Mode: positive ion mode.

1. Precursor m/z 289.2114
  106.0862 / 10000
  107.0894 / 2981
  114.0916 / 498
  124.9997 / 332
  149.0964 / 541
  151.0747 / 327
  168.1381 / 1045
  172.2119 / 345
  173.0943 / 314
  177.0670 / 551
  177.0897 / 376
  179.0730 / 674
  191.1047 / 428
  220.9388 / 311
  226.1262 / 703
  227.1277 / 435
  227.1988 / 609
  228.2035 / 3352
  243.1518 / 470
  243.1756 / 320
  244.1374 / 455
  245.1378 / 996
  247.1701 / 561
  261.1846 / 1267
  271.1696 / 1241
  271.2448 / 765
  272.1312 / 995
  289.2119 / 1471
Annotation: Small ions: 168.1381 C10H18NO+, 106.0862 C4H12NO2+. No formula scored well. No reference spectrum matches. tR 2.9 min.

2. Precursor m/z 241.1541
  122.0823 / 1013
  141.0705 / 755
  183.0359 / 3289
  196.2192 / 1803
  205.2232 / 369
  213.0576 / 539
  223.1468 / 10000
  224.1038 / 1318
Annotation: Best ion formula, uncertain: C12H21N2O3+. tR 3.1 min.

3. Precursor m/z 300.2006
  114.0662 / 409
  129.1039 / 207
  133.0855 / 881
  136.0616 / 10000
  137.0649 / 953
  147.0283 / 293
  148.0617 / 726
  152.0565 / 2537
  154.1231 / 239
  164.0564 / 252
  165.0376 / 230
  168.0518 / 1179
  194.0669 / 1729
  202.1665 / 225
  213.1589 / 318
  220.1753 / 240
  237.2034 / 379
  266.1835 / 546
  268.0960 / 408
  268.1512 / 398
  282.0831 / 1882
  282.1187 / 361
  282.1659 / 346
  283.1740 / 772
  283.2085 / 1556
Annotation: No formula scored well. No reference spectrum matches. tR 3.3 min.

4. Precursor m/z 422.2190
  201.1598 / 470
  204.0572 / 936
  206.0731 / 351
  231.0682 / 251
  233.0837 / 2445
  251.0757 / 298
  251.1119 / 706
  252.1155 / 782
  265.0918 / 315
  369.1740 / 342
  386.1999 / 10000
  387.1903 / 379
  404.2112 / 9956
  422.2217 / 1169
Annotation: Neutral losses: H2O to 404.2112, 2 H2O to 386.1999. Candidate ion formulas, none certain: C22H33ClN3O3+, score 0.09. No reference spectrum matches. tR 4.3 min.

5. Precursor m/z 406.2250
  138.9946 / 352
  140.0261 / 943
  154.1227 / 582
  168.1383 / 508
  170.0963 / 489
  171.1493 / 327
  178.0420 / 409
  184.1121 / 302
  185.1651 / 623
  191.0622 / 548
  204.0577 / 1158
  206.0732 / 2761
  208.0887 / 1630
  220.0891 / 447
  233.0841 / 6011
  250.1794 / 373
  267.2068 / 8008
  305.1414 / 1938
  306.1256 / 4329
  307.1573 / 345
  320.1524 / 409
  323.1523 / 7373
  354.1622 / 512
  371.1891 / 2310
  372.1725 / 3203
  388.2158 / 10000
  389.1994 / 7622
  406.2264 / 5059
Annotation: Ion C22H33ClN3O2+, likely [M+H]+ of C22H32ClN3O2; structure open. (p = 0.82). tR 5.0 min.
Annotated peaks: 406.2264 C22H33ClN3O2+ precursor; 389.1994 C22H30ClN2O2+; 388.2158 C22H31ClN3O+; 371.1891 C22H28ClN2O+; 323.1523 C17H24ClN2O2+; 320.1524 C17H23ClN3O+; 306.1256 C17H21ClNO2+; 305.1414 C17H22ClN2O+; 267.2068 C15H27N2O2+; 233.0841 C13H14ClN2+; 220.0891 C13H15ClN+; 208.0887 C12H15ClN+; 206.0732 C12H13ClN+; 204.0577 C12H11ClN+; 191.0622 C12H12Cl+; 185.1651 C10H21N2O+; 178.0420 C10H9ClN+; 170.0963 C12H12N+; 168.1383 C10H18NO+; 154.1227 C9H16NO+; 140.0261 C7H7ClN+

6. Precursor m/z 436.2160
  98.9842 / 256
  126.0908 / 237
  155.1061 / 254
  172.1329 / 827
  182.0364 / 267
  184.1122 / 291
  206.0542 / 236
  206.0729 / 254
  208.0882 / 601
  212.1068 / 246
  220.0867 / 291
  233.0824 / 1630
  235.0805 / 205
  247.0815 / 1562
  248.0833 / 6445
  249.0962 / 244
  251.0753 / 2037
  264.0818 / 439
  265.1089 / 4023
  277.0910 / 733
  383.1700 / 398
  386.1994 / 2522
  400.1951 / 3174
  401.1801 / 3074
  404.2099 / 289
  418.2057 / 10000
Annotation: Neutral losses: H2O to 418.2057, H2O + NH3 to 401.1801, 2 H2O to 400.1951. No formula scored well. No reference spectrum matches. tR 5.1 min.

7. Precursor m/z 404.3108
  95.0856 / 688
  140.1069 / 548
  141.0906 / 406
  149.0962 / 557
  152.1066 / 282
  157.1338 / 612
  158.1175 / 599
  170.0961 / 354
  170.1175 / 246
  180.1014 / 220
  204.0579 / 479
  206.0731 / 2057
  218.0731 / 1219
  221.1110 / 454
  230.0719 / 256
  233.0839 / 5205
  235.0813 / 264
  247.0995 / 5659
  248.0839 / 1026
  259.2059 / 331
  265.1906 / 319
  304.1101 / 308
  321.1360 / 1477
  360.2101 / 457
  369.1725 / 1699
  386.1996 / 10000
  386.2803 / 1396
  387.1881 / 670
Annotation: Small ions: 158.1175 C8H16NO2+, 157.1338 C8H17N2O+, 149.0962 C10H13O+, 140.1069 C8H14NO+, 95.0856 C7H11+. No formula scored well. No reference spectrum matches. tR 5.2 min.

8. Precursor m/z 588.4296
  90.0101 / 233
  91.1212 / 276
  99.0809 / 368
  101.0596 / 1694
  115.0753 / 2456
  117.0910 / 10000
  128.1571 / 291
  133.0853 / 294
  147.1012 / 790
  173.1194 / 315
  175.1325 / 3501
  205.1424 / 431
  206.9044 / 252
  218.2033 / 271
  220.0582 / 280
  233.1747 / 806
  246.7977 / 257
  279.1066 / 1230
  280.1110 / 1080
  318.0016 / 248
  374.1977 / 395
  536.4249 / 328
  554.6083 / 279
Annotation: Small ions: 117.0910 C6H13O2+, 115.0753 C6H11O2+, 101.0596 C5H9O2+. No formula scored well. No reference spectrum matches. tR 6.7 min.

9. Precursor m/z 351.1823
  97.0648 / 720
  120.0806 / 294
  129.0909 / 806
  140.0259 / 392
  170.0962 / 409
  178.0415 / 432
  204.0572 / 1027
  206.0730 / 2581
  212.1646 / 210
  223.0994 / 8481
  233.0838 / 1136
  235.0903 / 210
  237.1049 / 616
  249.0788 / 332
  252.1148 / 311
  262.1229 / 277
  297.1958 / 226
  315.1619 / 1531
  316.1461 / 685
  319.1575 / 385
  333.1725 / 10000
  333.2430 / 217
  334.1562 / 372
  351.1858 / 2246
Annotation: Ion C19H28ClN2O2+, likely [M+H]+ of C19H27ClN2O2; structure open. (p = 0.88). tR 6.9 min.
Annotated peaks: 351.1858 C19H28ClN2O2+ precursor; 333.1725 C19H26ClN2O+; 316.1461 C19H23ClNO+; 315.1619 C19H24ClN2+; 237.1049 C14H18ClO+; 233.0838 C13H14ClN2+; 223.0994 C12H16ClN2+; 206.0730 C12H13ClN+; 204.0572 C12H11ClN+; 178.0415 C10H9ClN+; 170.0962 C12H12N+; 129.0909 C7H13O2+; 97.0648 C6H9O+

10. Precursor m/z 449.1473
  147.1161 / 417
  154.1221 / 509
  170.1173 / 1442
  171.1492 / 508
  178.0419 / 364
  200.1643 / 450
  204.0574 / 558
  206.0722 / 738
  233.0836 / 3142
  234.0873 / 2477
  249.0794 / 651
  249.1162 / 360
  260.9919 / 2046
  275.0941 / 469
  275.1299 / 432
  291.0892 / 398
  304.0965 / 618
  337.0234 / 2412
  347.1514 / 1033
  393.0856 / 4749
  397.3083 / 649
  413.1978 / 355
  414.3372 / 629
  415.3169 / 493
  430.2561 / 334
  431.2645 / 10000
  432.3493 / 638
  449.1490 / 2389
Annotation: Neutral losses: C4H8 to 393.0856. Small ions: 171.1492 C9H19N2O+. No formula scored well. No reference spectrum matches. tR 7.0 min.

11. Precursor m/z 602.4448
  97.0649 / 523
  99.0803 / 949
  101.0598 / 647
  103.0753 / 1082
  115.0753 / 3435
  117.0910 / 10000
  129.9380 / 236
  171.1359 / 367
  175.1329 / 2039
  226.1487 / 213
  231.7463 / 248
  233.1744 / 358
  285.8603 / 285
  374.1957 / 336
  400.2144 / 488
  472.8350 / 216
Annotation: Ion C29H64NO11+, likely [M+NH4]+ of C29H60O11; structure open. (p = 0.88). tR 7.3 min.
Ranked candidates for C29H60O11 [M+NH4]+: CC(O)COC(C)COC(C)COC(C)COC(C)COC(C)COC(C)COC(C)COC(C)COCCO (in silico): 0.13; CC(CO)OCC(C)OCC(C)OCC(C)OCC(C)OCC(C)OCC(C)OCC(C)OCC(C)OCCO (in silico): 0.07; CCOCC(O)COC(C)COC(C)COC(C)COC(C)COC(C)COC(C)COC(C)COC(C)CO: 0.06; other: 0.74
Annotated peaks: 175.1329 C9H19O3+; 117.0910 C6H13O2+; 115.0753 C6H11O2+; 103.0753 C5H11O2+; 101.0598 C5H9O2+; 99.0803 C6H11O+; 97.0649 C6H9O+

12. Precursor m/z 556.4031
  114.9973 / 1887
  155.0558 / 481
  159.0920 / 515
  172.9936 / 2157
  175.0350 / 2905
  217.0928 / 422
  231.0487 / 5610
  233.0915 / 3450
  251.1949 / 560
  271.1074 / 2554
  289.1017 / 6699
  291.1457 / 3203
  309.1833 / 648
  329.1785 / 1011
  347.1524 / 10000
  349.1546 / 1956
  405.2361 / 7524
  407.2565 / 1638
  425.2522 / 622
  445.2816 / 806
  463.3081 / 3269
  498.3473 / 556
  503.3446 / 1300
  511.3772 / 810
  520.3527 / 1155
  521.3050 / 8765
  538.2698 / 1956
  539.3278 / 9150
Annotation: The ion is C27H58NO10+. A better scan would help confirm this. Some main peaks are unassigned, so the spectrum may be mixed. tR 7.4 min.

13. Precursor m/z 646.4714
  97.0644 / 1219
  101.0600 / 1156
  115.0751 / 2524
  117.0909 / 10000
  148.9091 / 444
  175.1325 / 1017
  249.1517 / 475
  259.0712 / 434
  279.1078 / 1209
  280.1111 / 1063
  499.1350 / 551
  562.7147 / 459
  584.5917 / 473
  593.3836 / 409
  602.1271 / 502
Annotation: Small ions: 117.0909 C6H13O2+, 115.0751 C6H11O2+, 101.0600 C5H9O2+. No formula scored well. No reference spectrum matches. tR 7.4 min.

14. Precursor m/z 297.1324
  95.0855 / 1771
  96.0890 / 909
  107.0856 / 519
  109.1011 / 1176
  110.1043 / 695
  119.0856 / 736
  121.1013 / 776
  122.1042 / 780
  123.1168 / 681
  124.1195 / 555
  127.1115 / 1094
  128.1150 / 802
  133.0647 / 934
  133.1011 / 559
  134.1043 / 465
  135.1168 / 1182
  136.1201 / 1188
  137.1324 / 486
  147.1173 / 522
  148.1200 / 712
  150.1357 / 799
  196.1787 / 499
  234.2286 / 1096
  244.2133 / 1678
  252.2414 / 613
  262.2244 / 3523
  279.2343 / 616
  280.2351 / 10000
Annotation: Small ions: 147.1173 C11H15+, 135.1168 C10H15+, 133.1011 C10H13+, 127.1115 C8H15O+, 123.1168 C9H15+, 121.1013 C9H13+, 119.0856 C9H11+, 109.1011 C8H13+, 107.0856 C8H11+, 95.0855 C7H11+. No formula scored well. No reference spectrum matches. tR 7.5 min.

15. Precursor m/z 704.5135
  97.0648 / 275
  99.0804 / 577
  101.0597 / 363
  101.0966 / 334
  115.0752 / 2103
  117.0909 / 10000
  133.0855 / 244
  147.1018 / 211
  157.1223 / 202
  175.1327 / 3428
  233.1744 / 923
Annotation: Small ions: 117.0909 C6H13O2+, 115.0752 C6H11O2+, 99.0804 C6H11O+. No formula scored well. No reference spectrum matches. tR 8.1 min.

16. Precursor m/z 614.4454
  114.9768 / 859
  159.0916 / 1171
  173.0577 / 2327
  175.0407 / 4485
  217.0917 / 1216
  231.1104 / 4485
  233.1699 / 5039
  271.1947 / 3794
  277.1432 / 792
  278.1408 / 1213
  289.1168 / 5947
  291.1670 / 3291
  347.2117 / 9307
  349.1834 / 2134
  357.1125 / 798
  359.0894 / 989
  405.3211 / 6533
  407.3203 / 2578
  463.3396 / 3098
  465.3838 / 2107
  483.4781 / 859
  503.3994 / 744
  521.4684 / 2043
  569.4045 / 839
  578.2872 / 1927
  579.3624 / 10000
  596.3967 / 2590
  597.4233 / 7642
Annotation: The ion is C30H64NO11+. A better scan would help confirm this. tR 8.2 min.

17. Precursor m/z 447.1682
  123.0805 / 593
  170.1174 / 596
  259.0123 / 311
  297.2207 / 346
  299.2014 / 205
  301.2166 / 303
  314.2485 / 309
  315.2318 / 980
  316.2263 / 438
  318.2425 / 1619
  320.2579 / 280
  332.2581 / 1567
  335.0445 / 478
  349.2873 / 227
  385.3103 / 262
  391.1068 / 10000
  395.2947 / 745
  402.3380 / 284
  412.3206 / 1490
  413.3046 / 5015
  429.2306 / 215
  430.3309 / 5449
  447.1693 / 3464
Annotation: Neutral losses: C4H8 to 391.1068. Small ions: 123.0805 C8H11O+. No formula scored well. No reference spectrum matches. tR 9.0 min.

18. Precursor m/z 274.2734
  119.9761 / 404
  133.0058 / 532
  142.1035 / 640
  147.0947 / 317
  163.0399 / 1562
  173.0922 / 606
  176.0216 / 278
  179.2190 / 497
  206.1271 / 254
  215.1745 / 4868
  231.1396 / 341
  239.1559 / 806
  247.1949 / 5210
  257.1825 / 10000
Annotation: Best ion formula, uncertain: C16H36NO2+. Some main peaks are unassigned, so the spectrum may be mixed. tR 9.9 min.

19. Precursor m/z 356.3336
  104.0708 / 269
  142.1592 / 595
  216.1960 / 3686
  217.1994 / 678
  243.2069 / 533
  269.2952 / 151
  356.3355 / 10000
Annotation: Small ions: 142.1592 C9H20N+, 104.0708 C4H10NO2+. No formula scored well. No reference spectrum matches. tR 10.2 min.

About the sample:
Species: Mus musculus
MS platform: LTQ Orbitrap Velos
Time: 6 days
Treatment: West Nile virus E218A mutant
Material: brain cortex
Method: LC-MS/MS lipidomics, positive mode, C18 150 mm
Strain: C57BL/6J
Extract: MPLEx chloroform/methanol, lipid phase
Title: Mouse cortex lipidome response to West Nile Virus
